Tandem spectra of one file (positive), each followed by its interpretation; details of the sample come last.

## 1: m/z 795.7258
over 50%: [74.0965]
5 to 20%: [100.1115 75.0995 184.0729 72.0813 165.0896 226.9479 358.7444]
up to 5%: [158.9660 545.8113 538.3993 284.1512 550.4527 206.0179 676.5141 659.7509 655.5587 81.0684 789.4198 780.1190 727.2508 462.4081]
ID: Small ions: 100.1115 C6H14N+, 74.0965 C4H12N+, 72.0813 C4H10N+. No confident formula. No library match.

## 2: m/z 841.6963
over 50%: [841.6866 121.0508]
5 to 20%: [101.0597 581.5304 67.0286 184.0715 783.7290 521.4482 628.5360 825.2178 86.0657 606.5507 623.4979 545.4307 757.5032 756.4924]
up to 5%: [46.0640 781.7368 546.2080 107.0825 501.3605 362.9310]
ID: Small ions: 67.0286 C3H3N2+, 46.0640 C2H8N+. No confident formula. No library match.

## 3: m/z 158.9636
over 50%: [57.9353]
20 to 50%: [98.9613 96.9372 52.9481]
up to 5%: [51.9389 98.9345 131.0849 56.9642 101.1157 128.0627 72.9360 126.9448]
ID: Reads as inorganic or metal-containing ion.

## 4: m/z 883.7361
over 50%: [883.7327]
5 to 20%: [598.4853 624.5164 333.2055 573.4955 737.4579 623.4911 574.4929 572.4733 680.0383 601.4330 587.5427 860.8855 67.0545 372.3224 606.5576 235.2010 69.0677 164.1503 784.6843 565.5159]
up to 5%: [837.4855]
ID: Small ions: 67.0545 C5H7+. No confident formula. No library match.

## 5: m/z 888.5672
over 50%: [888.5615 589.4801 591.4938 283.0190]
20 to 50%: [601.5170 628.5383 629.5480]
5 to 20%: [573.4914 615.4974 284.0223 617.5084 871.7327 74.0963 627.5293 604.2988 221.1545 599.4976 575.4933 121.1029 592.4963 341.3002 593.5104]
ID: Small ions: 74.0963 C4H12N+. No confident formula. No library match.

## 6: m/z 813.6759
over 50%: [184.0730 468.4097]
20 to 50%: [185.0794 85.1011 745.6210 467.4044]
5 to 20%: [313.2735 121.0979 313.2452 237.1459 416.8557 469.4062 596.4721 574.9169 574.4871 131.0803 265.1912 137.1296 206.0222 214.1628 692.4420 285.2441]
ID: Small ions: 131.0803 C5H11N2O2+, 85.1011 C6H13+. No confident formula. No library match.

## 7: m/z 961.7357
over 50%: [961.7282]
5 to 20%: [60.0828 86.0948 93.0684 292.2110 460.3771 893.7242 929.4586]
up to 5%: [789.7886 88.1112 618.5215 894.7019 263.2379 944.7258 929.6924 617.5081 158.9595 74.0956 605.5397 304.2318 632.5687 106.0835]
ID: Small ions: 88.1112 C5H14N+, 74.0956 C4H12N+. No confident formula. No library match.

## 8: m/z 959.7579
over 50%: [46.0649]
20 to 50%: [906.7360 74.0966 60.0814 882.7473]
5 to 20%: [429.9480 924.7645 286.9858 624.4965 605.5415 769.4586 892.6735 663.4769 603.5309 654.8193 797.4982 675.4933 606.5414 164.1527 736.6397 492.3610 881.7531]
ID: Small ions: 74.0966 C4H12N+, 60.0814 C3H10N+, 46.0649 C2H8N+. No confident formula. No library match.

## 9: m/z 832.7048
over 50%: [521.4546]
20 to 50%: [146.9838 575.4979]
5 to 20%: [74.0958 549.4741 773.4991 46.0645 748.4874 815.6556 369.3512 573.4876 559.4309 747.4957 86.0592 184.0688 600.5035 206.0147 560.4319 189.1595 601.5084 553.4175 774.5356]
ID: Small ions: 86.0592 C4H8NO+, 74.0958 C4H12N+, 46.0645 C2H8N+. No confident formula. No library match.

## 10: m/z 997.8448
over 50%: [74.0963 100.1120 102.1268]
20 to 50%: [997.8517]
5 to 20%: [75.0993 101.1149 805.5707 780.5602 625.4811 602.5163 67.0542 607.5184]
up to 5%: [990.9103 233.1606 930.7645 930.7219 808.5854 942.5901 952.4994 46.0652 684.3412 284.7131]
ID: Small ions: 102.1268 C6H16N+, 100.1120 C6H14N+, 74.0963 C4H12N+, 67.0542 C5H7+. No confident formula. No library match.

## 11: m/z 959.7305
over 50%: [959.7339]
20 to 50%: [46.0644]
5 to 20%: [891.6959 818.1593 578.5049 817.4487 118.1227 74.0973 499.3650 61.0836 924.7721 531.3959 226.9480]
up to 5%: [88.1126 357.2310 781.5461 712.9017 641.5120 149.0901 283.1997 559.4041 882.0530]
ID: Small ions: 118.1227 C6H16NO+, 88.1126 C5H14N+, 74.0973 C4H12N+, 46.0644 C2H8N+. No confident formula. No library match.

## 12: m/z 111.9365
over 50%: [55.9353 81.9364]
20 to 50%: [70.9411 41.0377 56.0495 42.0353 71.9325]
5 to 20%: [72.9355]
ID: Reads as inorganic or metal-containing ion.

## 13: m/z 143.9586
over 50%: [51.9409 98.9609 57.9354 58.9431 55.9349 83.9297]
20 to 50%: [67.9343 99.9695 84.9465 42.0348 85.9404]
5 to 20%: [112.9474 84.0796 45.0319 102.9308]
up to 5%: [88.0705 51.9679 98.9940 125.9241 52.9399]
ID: Reads as inorganic or metal-containing ion.

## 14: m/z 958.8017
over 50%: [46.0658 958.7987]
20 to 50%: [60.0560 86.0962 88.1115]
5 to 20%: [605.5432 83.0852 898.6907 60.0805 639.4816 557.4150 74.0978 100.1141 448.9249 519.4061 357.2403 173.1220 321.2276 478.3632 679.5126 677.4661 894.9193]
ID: Small ions: 88.1115 C5H14N+, 86.0962 C5H12N+, 83.0852 C6H11+, 60.0805 C3H10N+, 46.0658 C2H8N+. Possible markers: 86.0962 (leucine or isoleucine immonium). No confident formula. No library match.

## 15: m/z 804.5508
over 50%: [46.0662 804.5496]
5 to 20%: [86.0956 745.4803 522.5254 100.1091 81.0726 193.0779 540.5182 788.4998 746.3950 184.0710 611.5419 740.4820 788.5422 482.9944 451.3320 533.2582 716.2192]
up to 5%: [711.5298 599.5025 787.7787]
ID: Ion formula probably C44H80NNaO8P+.
Annotated peaks: m/z 804.5496 precursor; m/z 745.4803 C41H71NaO8P+ (C3H9N lost); m/z 611.5419 C41H71O3+; m/z 522.5254 C34H68NO2+; m/z 86.0956 C5H12N+; m/z 46.0662 C2H8N+

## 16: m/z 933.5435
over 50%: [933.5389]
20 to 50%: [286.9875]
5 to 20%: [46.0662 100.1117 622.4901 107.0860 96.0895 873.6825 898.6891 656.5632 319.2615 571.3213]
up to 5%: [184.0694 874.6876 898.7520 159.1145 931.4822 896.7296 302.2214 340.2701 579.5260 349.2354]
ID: Small ions: 107.0860 C8H11+, 100.1117 C6H14N+, 46.0662 C2H8N+. No confident formula. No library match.

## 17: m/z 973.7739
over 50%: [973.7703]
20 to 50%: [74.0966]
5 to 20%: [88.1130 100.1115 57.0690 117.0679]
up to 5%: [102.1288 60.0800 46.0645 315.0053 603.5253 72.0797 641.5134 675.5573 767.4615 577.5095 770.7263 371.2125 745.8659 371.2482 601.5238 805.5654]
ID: Small ions: 102.1288 C6H16N+, 100.1115 C6H14N+, 88.1130 C5H14N+, 74.0966 C4H12N+, 72.0797 C4H10N+, 60.0800 C3H10N+, 57.0690 C4H9+, 46.0645 C2H8N+. No confident formula. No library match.

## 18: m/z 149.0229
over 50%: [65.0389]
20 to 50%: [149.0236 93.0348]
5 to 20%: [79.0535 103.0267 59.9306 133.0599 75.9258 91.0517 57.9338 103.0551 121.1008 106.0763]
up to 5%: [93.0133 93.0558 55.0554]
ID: Composition C8H5O3+; not identified further.

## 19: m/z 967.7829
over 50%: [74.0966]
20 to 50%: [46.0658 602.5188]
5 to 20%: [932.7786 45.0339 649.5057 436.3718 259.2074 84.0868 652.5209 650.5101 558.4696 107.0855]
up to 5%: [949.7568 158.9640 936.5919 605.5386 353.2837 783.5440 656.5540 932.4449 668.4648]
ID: Ion formula probably C56H108N2O8P+.
Annotated peaks: m/z 650.5101 C35H73NO7P+; m/z 107.0855 C8H11+; m/z 74.0966 C4H12N+; m/z 46.0658 C2H8N+; m/z 45.0339 C2H5O+

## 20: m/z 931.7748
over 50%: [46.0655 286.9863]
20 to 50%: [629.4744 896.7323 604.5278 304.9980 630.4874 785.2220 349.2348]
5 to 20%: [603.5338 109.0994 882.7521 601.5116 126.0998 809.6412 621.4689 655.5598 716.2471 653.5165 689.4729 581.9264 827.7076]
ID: Ion formula probably C61H103O6+.

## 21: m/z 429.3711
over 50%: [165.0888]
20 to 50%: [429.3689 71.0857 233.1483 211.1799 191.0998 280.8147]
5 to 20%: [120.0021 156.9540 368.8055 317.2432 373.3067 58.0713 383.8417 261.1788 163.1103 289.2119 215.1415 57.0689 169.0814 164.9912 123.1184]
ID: Precursor loses C4H8 to 373.3067. Small ions: 71.0857 C5H11+, 57.0689 C4H9+. No confident formula. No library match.

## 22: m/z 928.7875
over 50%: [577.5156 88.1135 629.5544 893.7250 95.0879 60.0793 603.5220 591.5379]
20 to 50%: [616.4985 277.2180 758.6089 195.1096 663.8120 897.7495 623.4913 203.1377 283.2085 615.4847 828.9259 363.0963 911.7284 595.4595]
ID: No confident formula. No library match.

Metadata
Sample origin: Homo sapiens
Acquired on: 6545 Q-TOF LC/MS
Dataset: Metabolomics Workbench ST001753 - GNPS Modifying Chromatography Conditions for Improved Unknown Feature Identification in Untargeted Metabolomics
